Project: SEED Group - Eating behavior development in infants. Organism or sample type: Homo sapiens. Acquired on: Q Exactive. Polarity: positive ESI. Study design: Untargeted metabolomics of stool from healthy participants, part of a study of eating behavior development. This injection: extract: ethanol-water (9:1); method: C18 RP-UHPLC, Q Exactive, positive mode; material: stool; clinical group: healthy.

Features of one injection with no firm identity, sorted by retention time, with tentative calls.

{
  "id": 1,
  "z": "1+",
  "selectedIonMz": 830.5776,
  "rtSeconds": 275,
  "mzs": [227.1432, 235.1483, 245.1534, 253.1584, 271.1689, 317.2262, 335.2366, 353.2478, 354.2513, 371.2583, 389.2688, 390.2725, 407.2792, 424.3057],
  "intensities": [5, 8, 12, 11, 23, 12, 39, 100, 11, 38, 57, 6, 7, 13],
  "ann": ["C16H19O+", "C18H19+", "C16H21O2+", "C18H21O+", "C18H23O2+", "C24H29+", "C24H31O+", "C24H33O2+", "", "C24H35O3+", "C24H37O4+", "", "C24H39O5+", "C24H42NO5+"]
}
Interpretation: [2M+NH4]+ of C24H38O5; a weak lead is CC(CCC(=O)O)C1CCC2C3C(=O)C(O)C4CC(O)CCC4(C)C3CCC12C or something close to it. Another ion of the same compound would help confirm this.

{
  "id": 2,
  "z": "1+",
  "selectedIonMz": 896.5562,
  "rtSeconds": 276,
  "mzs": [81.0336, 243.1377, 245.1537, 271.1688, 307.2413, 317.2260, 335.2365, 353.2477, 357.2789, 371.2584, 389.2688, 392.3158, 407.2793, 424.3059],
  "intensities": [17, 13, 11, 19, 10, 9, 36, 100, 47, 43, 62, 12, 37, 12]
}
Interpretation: Low-mass fragments fit 81.0336 C5H5O+. Formula: undetermined. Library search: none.

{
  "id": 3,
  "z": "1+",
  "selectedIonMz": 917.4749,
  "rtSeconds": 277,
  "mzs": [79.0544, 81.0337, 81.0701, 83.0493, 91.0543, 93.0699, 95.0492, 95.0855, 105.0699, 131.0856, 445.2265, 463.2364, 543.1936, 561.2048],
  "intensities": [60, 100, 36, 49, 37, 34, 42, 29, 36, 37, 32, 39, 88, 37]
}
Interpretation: Low-mass fragments fit 131.0856 C10H11+, 105.0699 C8H9+, 95.0855 C7H11+, 95.0492 C6H7O+, 93.0699 C7H9+, 91.0543 C7H7+, 83.0493 C5H7O+, 81.0701 C6H9+, 81.0337 C5H5O+, 79.0544 C6H7+. Formula: undetermined. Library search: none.

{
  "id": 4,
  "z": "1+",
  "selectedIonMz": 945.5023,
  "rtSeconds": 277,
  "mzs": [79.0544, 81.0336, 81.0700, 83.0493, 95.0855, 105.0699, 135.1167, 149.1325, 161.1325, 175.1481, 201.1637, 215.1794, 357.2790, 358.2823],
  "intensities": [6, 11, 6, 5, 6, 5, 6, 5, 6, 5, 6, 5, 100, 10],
  "ann": ["C6H7+", "C5H5O+", "C6H9+", "C5H7O+", "C7H11+", "C8H9+", "C10H15+", "C11H17+", "C12H17+", "C13H19+", "C15H21+", "C16H23+", "C24H37O2+", ""]
}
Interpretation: Tentative composition C48H81O14S2+. This scan alone may not settle the call.
Ranked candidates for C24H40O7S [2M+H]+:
Ursodeoxycholic acid 3-sulfate, CC(CCC(=O)O)C1CCC2C3C(O)CC4CC(OS(=O)(=O)O)CCC4(C)C3CCC12C, p=7%
CC(CCC(=O)O)C1CCC2C3CCC4CC(OS(=O)(=O)O)CCC4(C)C3CC(O)C12C, p=6%
deoxycholic acid 12-sulfate, CC(CCC(=O)O)C1CCC2C3CCC4CC(O)CCC4(C)C3CC(OS(=O)(=O)O)C12C, p=3%
other, p=84%

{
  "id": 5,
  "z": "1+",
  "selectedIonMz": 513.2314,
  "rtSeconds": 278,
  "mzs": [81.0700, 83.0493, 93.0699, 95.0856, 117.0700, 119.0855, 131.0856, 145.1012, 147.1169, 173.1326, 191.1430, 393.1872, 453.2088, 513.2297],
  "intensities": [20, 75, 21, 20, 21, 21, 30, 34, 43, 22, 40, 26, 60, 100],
  "ann": ["C6H9+", "C5H7O+", "C7H9+", "C7H11+", "C9H9+", "C9H11+", "C10H11+", "C11H13+", "C11H15+", "C13H17+", "C13H19O+", "C19H30NaO7+ (loss of C4H8O4)", "C21H34NaO9+ (loss of C2H4O2)", "C23H38NaO11+ precursor"]
}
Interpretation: C23H38NaO11+; most likely C23H38O11 as [M+Na]+. No structure assigned. Another ion of the same compound would help confirm this.

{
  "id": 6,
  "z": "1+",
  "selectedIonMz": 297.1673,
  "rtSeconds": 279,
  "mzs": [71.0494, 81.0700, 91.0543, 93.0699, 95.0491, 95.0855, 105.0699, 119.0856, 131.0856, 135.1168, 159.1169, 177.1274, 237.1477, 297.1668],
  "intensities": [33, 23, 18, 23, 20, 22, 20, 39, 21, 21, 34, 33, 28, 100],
  "ann": ["C4H7O+", "C6H9+", "C7H7+", "C7H9+", "C6H7O+", "C7H11+", "C8H9+ (loss of C6H17NaO5)", "C9H11+ (loss of C5H15NaO5)", "C10H11+ (loss of C4H15NaO5)", "C10H15+ (loss of C4H11NaO5)", "C12H15+ (loss of C2H11NaO5)", "C12H17O+ (loss of C2H9NaO4)", "C14H21O3+ (loss of H5NaO2)", "C14H26NaO5+ precursor"]
}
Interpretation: Tentative composition C14H26NaO5+. Another ion of the same compound would help confirm this.

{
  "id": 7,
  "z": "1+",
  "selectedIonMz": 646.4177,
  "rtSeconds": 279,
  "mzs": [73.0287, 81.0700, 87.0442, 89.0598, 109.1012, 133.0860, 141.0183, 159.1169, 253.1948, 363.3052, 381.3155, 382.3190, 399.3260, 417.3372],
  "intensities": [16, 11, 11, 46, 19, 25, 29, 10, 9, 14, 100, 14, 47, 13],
  "ann": ["C3H5O2+", "C6H9+", "C4H7O2+", "C4H9O2+", "C8H13+", "", "C6H5O4+", "C12H15+", "C19H25+", "", "", "", "", "C27H45O3+"]
}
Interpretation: C33H60NO11+; most likely C33H56O11 as [M+NH4]+. No structure assigned.

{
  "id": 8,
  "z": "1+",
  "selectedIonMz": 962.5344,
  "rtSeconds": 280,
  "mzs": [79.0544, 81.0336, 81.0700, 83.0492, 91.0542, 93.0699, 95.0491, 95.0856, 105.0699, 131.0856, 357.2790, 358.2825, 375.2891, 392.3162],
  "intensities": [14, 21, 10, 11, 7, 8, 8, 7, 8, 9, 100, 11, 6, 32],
  "ann": ["C6H7+", "C5H5O+", "C6H9+", "C5H7O+", "C7H7+", "C7H9+", "C6H7O+", "C7H11+", "C8H9+", "C10H11+", "C24H37O2+", "", "C24H39O3+", "C24H42NO3+"]
}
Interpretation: Tentative composition C48H84NO14S2+. Another ion of the same compound would help confirm this.

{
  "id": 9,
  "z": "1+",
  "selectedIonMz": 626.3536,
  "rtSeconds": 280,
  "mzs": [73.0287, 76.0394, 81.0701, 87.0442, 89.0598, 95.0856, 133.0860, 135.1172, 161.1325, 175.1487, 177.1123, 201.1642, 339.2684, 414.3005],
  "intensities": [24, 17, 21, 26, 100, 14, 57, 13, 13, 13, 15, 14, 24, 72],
  "ann": ["C3H5O2+", "C2H6NO2+", "C6H9+", "C4H7O2+", "C4H9O2+", "C7H11+", "", "C10H15+", "C12H17+", "C13H19+", "C8H17O4+", "C15H21+", "C24H35O+", "C26H40NO3+"]
}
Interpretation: [M+H]+ of C32H51NO11; a weak lead is Glycochenodeoxycholic acid 3-glucuronide, CC(CCC(=O)NCC(=O)O)C1CCC2C3C(O)CC4CC(OC5OC(C(=O)O)C(O)C(O)C5O)CCC4(C)C3CCC12C or something close to it.
Ranked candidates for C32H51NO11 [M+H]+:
Glycochenodeoxycholic acid 3-glucuronide, CC(CCC(=O)NCC(=O)O)C1CCC2C3C(O)CC4CC(OC5OC(C(=O)O)C(O)C(O)C5O)CCC4(C)C3CCC12C, p=13%
other, p=87%

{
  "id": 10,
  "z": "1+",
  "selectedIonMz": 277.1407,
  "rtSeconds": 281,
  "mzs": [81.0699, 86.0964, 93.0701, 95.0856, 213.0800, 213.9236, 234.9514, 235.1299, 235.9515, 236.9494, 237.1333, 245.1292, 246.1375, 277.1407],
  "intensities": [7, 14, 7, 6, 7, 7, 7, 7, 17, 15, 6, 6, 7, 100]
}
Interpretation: Losses from the precursor: C2H2O to 235.1299. Low-mass fragments fit 95.0856 C7H11+, 93.0701 C7H9+, 86.0964 C5H12N+, 81.0699 C6H9+. Formula: undetermined. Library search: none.

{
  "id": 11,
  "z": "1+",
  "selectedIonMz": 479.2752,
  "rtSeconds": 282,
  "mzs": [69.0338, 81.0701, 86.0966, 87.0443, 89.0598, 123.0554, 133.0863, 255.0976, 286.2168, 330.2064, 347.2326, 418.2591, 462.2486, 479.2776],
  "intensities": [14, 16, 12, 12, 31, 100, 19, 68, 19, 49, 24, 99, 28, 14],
  "ann": ["C4H5O+", "C6H9+", "C5H12N+", "C4H7O2+", "", "C6H7N2O+", "", "C11H15N2O5+", "C19H28NO+ (loss of C6H11NO6)", "C20H28NO3+ (loss of C5H11NO4)", "C20H31N2O3+ (loss of C5H8O4)", "C24H36NO5+ (loss of CH3NO2)", "C25H36NO7+ (loss of NH3)", "C25H39N2O7+ precursor"]
}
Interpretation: Tentative composition C25H39N2O7+.

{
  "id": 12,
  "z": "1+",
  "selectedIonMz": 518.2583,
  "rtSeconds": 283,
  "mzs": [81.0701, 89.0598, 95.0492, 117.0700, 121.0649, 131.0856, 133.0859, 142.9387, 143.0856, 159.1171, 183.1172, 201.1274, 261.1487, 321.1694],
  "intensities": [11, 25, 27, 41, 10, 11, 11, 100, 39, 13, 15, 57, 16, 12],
  "ann": ["C6H9+", "C4H9O2+", "C6H7O+", "C9H9+", "C8H9O+", "C10H11+", "", "", "C11H11+", "C12H15+", "C14H15+", "C14H17O+", "C16H21O3+", "C18H25O5+ (loss of C6H15NO6)"]
}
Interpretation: C24H40NO11+; most likely C24H36O11 as [M+NH4]+. No structure assigned.

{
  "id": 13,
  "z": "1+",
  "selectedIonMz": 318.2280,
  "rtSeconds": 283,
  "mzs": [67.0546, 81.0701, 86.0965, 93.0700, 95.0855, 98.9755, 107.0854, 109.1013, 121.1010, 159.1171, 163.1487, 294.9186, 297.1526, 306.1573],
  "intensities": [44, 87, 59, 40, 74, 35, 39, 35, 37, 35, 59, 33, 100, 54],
  "ann": ["C5H7+", "C6H9+", "", "C7H9+", "C7H11+", "", "C8H11+", "C8H13+", "", "C12H15+ (loss of C4H17NO5)", "C12H19+ (loss of C4H13NO5)", "", "", ""]
}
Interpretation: Tentative composition C16H32NO5+. This scan alone may not settle the call.

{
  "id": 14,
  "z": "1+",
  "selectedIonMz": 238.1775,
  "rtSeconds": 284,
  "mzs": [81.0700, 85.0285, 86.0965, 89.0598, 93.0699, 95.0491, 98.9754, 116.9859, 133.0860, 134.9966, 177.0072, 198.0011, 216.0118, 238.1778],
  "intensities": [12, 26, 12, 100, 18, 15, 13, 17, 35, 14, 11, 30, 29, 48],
  "ann": ["C6H9+ (loss of C6H16NNaO2)", "C4H5O2+ (loss of C8H20NNa)", "C5H12N+ (loss of C7H13NaO2)", "", "C7H9+ (loss of C5H16NNaO2)", "C6H7O+ (loss of C6H18NNaO)", "", "", "", "", "", "", "", "C12H25NNaO2+ precursor"]
}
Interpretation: C12H25NNaO2+; most likely C12H25NO2 as [M+Na]+. No structure assigned. Another ion of the same compound would help confirm this.

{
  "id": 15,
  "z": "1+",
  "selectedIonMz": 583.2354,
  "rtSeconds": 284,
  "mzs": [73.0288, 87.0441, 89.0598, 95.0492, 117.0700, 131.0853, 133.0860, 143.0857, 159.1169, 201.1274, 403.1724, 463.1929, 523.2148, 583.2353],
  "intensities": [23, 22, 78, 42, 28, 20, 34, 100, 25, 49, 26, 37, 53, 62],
  "ann": ["C3H5O2+", "C4H7O2+", "C4H9O2+", "C6H7O+", "C9H9+", "C10H11+", "", "C11H11+", "C12H15+", "C14H17O+", "C20H28NaO7+ (loss of C6H12O6)", "C22H32NaO9+ (loss of C4H8O4)", "C24H36NaO11+ (loss of C2H4O2)", "C26H40NaO13+ precursor"]
}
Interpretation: Tentative composition C26H40NaO13+.
